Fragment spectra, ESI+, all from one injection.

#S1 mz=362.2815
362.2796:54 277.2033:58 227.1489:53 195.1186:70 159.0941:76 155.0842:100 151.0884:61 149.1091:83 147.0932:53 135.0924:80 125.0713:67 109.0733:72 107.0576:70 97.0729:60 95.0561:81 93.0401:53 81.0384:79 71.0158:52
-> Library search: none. Formula: undetermined. Fragments with one fitting formula: 125.0713 C6H9N2O+. It comes off at 252 s.

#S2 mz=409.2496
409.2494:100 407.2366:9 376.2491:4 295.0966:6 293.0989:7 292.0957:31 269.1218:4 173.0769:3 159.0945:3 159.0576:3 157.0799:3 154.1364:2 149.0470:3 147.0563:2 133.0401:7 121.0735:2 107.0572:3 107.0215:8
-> Tentative composition C25H33N2O3+. It comes off at 266 s.

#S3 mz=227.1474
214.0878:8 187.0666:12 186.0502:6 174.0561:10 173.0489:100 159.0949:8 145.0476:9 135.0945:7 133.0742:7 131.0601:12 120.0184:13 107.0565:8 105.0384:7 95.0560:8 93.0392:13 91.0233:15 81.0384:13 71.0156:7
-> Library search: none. Formula: undetermined. It comes off at 252 s.

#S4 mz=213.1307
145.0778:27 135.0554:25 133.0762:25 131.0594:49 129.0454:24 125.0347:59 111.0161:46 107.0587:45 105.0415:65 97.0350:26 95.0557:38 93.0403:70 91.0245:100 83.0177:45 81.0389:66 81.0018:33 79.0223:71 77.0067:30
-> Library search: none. Formula: undetermined. It comes off at 281 s.

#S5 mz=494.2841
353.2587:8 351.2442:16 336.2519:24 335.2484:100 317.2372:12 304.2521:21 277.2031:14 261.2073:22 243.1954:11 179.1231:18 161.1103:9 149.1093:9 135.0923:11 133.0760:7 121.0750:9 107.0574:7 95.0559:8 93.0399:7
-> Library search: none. Formula: undetermined. Fragments with one fitting formula: 133.0760 C8H9N2+. It comes off at 252 s.

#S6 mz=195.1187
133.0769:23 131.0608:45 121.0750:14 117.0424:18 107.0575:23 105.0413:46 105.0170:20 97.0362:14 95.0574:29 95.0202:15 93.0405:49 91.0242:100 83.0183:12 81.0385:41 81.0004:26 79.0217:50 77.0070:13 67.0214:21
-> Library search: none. Formula: undetermined. It comes off at 281 s.

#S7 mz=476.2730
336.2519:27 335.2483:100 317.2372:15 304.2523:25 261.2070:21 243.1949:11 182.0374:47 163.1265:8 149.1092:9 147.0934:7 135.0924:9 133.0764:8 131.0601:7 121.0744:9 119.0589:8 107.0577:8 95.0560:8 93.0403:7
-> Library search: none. Formula: undetermined. Fragments with one fitting formula: 133.0764 C8H9N2+, 131.0601 C8H7N2+. It comes off at 252 s.

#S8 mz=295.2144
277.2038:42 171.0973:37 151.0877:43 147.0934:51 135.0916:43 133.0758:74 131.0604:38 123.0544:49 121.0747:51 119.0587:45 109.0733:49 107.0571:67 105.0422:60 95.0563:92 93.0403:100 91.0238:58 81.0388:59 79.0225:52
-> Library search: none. Formula: undetermined. Neutral losses: H2O to 277.2038. Fragments with one fitting formula: 135.0916 C8H11N2+, 133.0758 C8H9N2+, 131.0604 C8H7N2+. It comes off at 282 s.

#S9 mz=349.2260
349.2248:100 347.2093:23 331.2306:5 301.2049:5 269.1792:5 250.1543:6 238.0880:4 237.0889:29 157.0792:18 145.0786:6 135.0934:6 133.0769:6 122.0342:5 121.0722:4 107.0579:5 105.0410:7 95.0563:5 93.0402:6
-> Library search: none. Formula: undetermined. Fragments with one fitting formula: 122.0342 C5H4N3O+. It comes off at 309 s.

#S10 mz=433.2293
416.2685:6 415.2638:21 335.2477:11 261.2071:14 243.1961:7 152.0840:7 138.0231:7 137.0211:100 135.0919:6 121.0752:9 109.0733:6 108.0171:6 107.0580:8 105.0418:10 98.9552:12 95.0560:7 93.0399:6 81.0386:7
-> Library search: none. Formula: undetermined. Fragments with one fitting formula: 135.0919 C8H11N2+, 121.0752 C7H9N2+. It comes off at 260 s.

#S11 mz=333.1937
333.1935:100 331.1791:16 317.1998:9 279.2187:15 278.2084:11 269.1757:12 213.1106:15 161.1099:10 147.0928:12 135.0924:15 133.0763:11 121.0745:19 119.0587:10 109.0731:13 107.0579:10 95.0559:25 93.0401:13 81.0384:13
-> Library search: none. Formula: undetermined. Neutral losses: CH2O2 + H2O to 269.1757. Fragments with one fitting formula: 133.0763 C8H9N2+. It comes off at 268 s.

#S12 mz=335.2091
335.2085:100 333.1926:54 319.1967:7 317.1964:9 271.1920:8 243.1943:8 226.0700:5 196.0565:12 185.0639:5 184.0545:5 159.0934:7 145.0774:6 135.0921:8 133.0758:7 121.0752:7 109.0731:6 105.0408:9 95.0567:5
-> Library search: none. Formula candidates: C17H27N4O3+, score 0.64. Top candidate: [M+H]+ of C17H26N4O3. Assuming C17H27N4O3+: main product ions: 317.1964 C17H25N4O2+, 271.1920 C16H23N4+, 135.0921 C8H11N2+, 133.0758 C8H9N2+, 121.0752 C7H9N2+. Neutral losses: CH2O2 + H2O to 271.1920. It comes off at 261 s.

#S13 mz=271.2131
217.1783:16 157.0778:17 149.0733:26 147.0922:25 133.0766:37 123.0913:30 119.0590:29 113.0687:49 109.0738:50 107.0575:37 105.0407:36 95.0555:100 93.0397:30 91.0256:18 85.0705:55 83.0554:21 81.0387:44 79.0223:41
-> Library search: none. Formula: undetermined. Fragments with one fitting formula: 123.0913 C7H11N2+. It comes off at 307 s.

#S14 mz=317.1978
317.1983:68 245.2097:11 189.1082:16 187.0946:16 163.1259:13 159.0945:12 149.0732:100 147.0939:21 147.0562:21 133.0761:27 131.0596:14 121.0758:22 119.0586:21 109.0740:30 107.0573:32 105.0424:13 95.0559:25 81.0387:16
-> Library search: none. Formula: undetermined. Fragments with one fitting formula: 133.0761 C8H9N2+, 131.0596 C8H7N2+, 121.0758 C7H9N2+. It comes off at 313 s.

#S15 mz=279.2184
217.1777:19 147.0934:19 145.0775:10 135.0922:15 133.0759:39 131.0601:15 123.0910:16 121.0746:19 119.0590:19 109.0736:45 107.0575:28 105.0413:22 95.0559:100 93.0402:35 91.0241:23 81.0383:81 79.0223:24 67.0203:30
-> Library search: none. Formula: undetermined. Fragments with one fitting formula: 133.0759 C8H9N2+, 123.0910 C7H11N2+. It comes off at 295 s.

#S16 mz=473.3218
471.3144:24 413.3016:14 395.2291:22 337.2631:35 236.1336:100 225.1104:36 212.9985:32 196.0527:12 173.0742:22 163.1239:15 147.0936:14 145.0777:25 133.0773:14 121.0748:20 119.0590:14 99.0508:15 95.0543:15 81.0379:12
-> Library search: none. Formula: undetermined. It comes off at 296 s.

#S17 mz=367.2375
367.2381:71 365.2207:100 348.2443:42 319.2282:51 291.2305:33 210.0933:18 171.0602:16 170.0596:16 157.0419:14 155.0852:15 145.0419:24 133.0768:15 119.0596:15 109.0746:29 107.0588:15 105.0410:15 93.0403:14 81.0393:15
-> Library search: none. Formula: undetermined. Fragments with one fitting formula: 155.0852 C12H11+, 119.0596 C7H7N2+. It comes off at 265 s.

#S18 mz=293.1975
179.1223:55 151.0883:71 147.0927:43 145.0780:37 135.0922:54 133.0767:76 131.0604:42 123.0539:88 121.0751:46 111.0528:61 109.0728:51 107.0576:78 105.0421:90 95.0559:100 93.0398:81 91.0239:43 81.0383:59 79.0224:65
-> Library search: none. Formula: undetermined. Fragments with one fitting formula: 135.0922 C8H11N2+, 131.0604 C8H7N2+, 121.0751 C7H9N2+. It comes off at 307 s.

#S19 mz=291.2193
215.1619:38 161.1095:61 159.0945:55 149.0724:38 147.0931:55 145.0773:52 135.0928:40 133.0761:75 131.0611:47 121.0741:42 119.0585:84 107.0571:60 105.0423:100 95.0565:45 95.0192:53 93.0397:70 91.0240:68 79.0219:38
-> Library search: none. Formula: undetermined. Fragments with one fitting formula: 133.0761 C8H9N2+. It comes off at 284 s.

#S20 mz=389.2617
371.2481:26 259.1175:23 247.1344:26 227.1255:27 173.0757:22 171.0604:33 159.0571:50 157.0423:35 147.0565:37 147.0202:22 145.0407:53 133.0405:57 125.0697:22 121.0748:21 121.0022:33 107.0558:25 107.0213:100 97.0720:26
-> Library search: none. Formula: undetermined. It comes off at 315 s.

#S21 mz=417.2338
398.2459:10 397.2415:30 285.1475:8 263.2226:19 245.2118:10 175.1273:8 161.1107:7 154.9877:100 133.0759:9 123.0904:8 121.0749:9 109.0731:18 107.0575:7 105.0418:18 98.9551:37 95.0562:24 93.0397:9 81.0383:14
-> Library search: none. Formula: undetermined. Fragments with one fitting formula: 133.0759 C8H9N2+. It comes off at 301 s.

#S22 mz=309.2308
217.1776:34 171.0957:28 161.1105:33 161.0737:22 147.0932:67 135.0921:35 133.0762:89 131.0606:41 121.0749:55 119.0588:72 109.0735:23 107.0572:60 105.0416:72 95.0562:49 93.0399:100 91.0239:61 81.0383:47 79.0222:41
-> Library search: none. Formula: undetermined. Fragments with one fitting formula: 135.0921 C8H11N2+, 133.0762 C8H9N2+, 131.0606 C8H7N2+. It comes off at 286 s.

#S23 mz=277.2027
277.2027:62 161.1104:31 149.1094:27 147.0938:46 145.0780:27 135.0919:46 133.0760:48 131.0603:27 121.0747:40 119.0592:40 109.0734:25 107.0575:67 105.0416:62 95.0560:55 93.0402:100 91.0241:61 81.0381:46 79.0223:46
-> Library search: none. Formula: undetermined. Fragments with one fitting formula: 135.0919 C8H11N2+, 133.0760 C8H9N2+, 131.0603 C8H7N2+. It comes off at 276 s.

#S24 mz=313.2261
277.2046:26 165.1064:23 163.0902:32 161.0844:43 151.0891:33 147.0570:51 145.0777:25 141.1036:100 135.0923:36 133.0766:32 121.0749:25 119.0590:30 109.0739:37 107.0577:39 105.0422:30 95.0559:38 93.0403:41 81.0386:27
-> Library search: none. Formula: undetermined. Neutral losses: 2 H2O to 277.2046. It comes off at 249 s.

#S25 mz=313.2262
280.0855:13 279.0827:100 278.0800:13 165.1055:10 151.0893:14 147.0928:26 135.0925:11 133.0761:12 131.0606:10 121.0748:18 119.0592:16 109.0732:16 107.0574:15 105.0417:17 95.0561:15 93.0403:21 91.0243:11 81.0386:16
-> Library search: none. Formula: undetermined. Fragments with one fitting formula: 133.0761 C8H9N2+, 131.0606 C8H7N2+. It comes off at 270 s.

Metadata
Sample origin: Agaricus buckmacadooi
Instrument: impact HD
This injection: setting: wild collected, mushroom festival, rural; material: mushroom fruiting body tissue; extract: methanol
Title: Mount Pisgah Mushrooms 2019 Samples
